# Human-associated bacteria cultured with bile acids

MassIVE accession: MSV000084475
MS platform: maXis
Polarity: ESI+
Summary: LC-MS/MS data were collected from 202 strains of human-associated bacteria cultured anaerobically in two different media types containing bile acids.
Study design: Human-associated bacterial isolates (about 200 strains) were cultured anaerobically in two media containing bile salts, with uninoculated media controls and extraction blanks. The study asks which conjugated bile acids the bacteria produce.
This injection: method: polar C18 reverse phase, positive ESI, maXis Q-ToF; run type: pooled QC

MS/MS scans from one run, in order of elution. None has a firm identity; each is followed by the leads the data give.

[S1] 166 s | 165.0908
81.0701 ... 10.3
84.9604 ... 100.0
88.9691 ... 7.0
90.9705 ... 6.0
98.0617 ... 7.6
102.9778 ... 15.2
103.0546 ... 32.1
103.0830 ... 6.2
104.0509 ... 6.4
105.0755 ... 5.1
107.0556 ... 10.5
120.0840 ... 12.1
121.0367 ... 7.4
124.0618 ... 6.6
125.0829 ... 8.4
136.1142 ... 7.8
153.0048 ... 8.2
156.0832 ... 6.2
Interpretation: Ion formula probably C10H13O2+. Possibly formed in the source. Much of the strong signal is not assigned to this ion.

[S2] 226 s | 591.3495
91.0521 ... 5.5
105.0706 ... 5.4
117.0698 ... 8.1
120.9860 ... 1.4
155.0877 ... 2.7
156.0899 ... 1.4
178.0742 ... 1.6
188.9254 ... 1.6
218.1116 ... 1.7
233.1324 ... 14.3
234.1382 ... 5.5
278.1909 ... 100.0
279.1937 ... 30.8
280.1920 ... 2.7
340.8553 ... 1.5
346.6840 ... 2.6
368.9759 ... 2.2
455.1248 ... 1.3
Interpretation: Fragments with one fitting formula: 117.0698 C9H9+, 105.0706 C8H9+. No confident formula. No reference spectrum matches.

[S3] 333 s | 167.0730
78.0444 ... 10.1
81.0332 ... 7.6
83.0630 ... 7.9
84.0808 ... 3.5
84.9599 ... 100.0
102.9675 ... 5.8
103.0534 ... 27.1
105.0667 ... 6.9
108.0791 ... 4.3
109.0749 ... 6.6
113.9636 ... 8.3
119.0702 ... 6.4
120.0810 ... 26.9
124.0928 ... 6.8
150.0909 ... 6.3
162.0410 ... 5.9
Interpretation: Fragments with one fitting formula: 119.0702 C5H11O3+. No confident formula. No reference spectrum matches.

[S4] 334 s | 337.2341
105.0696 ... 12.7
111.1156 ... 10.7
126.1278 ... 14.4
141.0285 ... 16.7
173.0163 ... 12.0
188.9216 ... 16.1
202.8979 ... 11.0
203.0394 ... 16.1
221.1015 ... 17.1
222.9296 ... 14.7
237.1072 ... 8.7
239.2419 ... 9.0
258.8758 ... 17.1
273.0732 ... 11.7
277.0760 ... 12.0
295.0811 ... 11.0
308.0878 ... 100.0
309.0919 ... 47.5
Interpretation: Fragments with one fitting formula: 126.1278 C8H16N+, 105.0696 C8H9+. No confident formula. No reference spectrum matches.
